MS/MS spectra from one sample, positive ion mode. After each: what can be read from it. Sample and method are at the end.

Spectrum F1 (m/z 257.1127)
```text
peak 85.0284 5 [C4H5O2+]
peak 108.0444 25 [C6H6NO+]
peak 125.0708 100 [C6H9N2O+]
peak 190.2193 5
peak 228.8880 13
peak 240.0856 45 [C11H14NO5+ loss of NH3]
peak 257.1134 97 [C11H17N2O5+ (precursor)]
```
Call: Tentatively 1-(beta-Ribofuranosyl)-1,4-dihydronicotinamide, NC(=O)C1=CN(C2OC(CO)C(O)C2O)C=CC1 (C11H16N2O5, [M+H]+). (p = 0.56). RT 31 s.
Chance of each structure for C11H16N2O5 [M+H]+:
  1-(beta-Ribofuranosyl)-1,4-dihydronicotinamide, NC(=O)C1=CN(C2OC(CO)C(O)C2O)C=CC1, p=0.56
  NC(=O)C1=CN(C2(O)COC(CO)C2O)C=CC1, p=0.03
  something else, p=0.41

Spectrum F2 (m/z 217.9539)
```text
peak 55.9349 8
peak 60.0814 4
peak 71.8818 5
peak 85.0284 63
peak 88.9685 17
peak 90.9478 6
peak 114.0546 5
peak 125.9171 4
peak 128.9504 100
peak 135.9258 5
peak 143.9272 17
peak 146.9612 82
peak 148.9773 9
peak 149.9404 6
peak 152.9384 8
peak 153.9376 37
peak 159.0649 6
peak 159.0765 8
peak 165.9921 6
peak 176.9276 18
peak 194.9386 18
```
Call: Reads as inorganic or metal-containing ion. (p = 0.80). RT 29 s.

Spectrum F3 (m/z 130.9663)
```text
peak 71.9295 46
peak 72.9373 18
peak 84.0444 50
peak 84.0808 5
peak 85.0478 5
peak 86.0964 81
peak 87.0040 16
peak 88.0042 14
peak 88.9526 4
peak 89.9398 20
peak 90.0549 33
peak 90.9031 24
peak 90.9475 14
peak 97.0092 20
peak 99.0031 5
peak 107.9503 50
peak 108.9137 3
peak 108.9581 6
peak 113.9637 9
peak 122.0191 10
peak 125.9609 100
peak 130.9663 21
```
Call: Likely iron adduct ion: FeC2H5NO2+. (p = 0.97). RT 31 s.

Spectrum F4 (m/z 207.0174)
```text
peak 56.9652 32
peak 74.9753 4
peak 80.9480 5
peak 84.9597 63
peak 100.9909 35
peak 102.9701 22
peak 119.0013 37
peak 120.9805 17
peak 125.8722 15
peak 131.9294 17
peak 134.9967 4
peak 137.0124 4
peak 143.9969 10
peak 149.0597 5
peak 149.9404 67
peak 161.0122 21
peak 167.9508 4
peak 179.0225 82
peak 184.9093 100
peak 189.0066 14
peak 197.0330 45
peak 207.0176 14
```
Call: Likely calcium adduct ion: CaC5H11O6+. (p = 0.67). RT 31 s.

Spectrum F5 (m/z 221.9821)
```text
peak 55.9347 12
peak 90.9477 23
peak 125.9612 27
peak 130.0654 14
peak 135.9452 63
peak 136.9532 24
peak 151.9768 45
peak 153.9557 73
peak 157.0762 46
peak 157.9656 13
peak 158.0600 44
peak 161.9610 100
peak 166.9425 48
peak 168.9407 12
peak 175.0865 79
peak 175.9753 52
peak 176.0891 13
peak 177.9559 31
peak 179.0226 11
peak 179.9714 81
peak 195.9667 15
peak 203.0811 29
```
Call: Reads as inorganic or metal-containing ion. (p = 0.80). RT 30 s.

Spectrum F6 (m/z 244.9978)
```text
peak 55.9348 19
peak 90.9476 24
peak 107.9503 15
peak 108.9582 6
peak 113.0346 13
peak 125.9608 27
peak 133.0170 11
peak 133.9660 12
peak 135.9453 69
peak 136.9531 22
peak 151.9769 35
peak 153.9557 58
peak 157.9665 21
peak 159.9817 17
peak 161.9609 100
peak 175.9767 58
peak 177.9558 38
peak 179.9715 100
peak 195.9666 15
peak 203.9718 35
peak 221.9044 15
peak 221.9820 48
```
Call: Reads as inorganic or metal-containing ion. (p = 0.80). RT 30 s.

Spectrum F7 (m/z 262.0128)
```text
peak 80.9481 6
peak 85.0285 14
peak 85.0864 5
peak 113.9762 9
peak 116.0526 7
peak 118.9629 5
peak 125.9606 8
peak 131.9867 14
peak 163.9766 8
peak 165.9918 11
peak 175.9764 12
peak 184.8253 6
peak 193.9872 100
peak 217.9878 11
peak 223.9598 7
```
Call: Reads as inorganic or metal-containing ion. (p = 0.80). RT 31 s.

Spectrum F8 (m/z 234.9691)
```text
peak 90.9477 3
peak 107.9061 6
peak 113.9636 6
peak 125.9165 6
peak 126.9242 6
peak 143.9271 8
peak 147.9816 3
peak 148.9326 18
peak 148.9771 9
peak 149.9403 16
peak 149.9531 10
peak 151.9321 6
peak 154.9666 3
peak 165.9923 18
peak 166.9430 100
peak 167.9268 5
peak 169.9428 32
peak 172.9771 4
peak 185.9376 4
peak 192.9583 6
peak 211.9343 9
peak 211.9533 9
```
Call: Reads as inorganic or metal-containing ion. (p = 0.80). RT 30 s.

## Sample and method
Organism: Homo sapiens
Acquired on: Q Exactive
Dose: dilution factor 5
Material: serum (NIST SRM 1950)
Method: Luna 1.6 um C18 PS
Extract: 80% ethanol
Data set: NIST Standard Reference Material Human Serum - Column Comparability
Tags: GNPS, NIST, Serum, Chromatography
